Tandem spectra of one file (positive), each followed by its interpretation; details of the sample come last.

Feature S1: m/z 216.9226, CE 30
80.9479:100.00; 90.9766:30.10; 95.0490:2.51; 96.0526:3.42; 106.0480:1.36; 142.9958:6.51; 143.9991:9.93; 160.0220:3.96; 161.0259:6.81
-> Probably not a sample metabolite as such: salt cluster ion, C2O2ClF3Na3+. tR 12.7 min.

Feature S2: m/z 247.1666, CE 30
124.0869:100.00 C6H10N3+; 148.0873:3.50; 165.1136:2.65; 189.1142:1.57; 206.1403:2.43; 247.1664:4.60 precursor
-> Tentative composition C12H19N6+. tR 12.7 min.

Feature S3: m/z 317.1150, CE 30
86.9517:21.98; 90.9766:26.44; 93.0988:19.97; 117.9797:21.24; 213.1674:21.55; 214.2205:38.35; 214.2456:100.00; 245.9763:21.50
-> The ion is C16H22KO4+. Another ion of the same compound would help confirm this. Some main peaks are unassigned, so the spectrum may be mixed. tR 12.7 min.

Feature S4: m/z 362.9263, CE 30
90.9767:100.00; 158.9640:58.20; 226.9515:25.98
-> Reads as inorganic or metal-containing ion. tR 12.7 min.

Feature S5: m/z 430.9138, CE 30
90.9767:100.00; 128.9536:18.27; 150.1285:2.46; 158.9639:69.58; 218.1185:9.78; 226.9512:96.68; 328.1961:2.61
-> Probably not a sample metabolite as such: salt cluster ion, C6H6O12Na7+. tR 12.7 min.

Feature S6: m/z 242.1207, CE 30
106.0652:12.13 C7H8N+; 182.0633:4.30 C9H12NOS+; 196.0794:2.87 C10H14NOS+; 214.0903:2.72 C10H16NO2S+; 218.9861:0.72; 242.1206:100.00 precursor
-> Tentative composition C12H20NO2S+. This spectrum alone may not be enough to confirm it. tR 12.7 min.

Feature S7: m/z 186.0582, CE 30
93.0573:0.94 C6H7N+•; 106.0652:5.97 C7H8N+; 168.0475:1.91 C8H10NOS+; 186.0581:100.00 precursor
-> Tentative composition C8H12NO2S+. This spectrum alone may not be enough to confirm it. tR 12.7 min.

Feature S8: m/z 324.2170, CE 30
96.0223:3.54; 112.0914:3.52; 128.9532:5.59; 149.0234:100.00 C8H5O3+; 205.0854:17.02; 214.1884:17.41
-> [M+NH4]+ of C18H26O4; probably Dipentyl phthalate, CCCCCOC(=O)c1ccccc1C(=O)OCCCCC or a near isomer. Class: Benzene and substituted derivatives. tR 12.7 min.

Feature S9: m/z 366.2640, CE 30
72.7337:1.75; 80.9473:1.52; 88.1121:100.00 C5H14N+; 119.8175:1.50; 218.4407:2.25; 218.4618:2.00; 319.7181:1.56
-> The ion is C21H36NO4+. tR 12.7 min.

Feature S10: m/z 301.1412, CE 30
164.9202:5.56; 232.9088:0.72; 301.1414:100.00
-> The ion is C16H22NaO4+. Another ion of the same compound would help confirm this. tR 12.7 min.

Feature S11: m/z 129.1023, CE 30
87.0553:5.21 C3H7N2O+; 111.0915:21.23 C6H11N2+; 112.0995:5.57; 129.1022:100.00 precursor
-> Likely formula C6H12N2O ([M+H]+, ion C6H13N2O+). tR 12.8 min.

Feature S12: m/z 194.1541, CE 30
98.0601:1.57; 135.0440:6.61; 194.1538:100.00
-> The ion is C12H20NO+. A better scan would help confirm this. tR 12.8 min.

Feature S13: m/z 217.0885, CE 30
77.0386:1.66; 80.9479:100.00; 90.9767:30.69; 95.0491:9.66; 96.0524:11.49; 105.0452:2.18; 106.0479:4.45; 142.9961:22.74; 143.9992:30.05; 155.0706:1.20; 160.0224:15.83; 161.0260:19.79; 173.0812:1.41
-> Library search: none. No confident formula. By mass alone: 95.0491 C6H7O+. The spectrum may be mixed. tR 12.8 min.

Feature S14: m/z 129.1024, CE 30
93.8092:3.64; 111.0917:20.41 C6H11N2+; 112.0997:3.51; 129.1022:100.00 precursor
-> Likely formula C6H12N2O ([M+H]+, ion C6H13N2O+). tR 12.9 min.

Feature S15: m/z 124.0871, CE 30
83.0605:9.94 C4H7N2+; 107.0606:1.45 C6H7N2+; 124.0870:100.00 precursor
-> The ion is C6H10N3+. A better scan would help confirm this. tR 12.9 min.

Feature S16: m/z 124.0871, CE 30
73.6899:1.11; 74.7358:1.06; 79.6090:1.04; 83.0604:8.12 C4H7N2+; 102.3854:1.24; 108.3764:1.09; 124.0869:100.00 precursor
-> The ion is C6H10N3+. A better scan would help confirm this. tR 12.9 min.

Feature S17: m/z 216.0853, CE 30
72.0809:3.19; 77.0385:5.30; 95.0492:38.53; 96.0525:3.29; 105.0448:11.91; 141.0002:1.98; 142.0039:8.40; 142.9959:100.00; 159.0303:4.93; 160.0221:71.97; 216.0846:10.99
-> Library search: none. No confident formula. Mass differences fit C4H8 to 160.0221. By mass alone: 105.0448 C6H5N2+, 95.0492 C6H7O+, 77.0385 C6H5+. tR 13.0 min.

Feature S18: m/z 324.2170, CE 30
73.6611:5.48; 147.4235:5.79; 149.0232:100.00 C8H5O3+; 158.3531:5.84; 194.6380:6.41; 205.0862:10.34; 215.1608:36.30
-> Tentative composition C18H30NO4+. Class: Benzene and substituted derivatives. tR 13.0 min.

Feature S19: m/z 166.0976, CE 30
124.0870:100.00 C6H10N3+; 125.0707:9.21 C6H9N2O+; 132.9973:1.54; 166.0975:48.93 precursor
-> Likely formula C8H11N3O ([M+H]+, ion C8H12N3O+). tR 13.0 min.

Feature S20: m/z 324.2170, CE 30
79.6035:5.79; 126.6313:6.93; 149.0233:100.00 C8H5O3+; 155.7824:6.61; 218.9872:19.01; 295.3785:7.09
-> The ion is C18H30NO4+. Class: Benzene and substituted derivatives. A better scan would help confirm this. tR 13.0 min.

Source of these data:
Sample origin: Homo sapiens
Mass spectrometer: Thermo Q Exactive HF hybrid Orbitrap
Study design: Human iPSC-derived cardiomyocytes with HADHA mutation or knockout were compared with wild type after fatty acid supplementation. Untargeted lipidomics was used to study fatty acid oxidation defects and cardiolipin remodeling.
Genotype: wild type
Material: iPSC-derived cardiomyocytes
Method: reversed phase C18, positive mode
Treatment: fatty acid supplementation
Time: 12 days
Mass range: lowmz
Dataset: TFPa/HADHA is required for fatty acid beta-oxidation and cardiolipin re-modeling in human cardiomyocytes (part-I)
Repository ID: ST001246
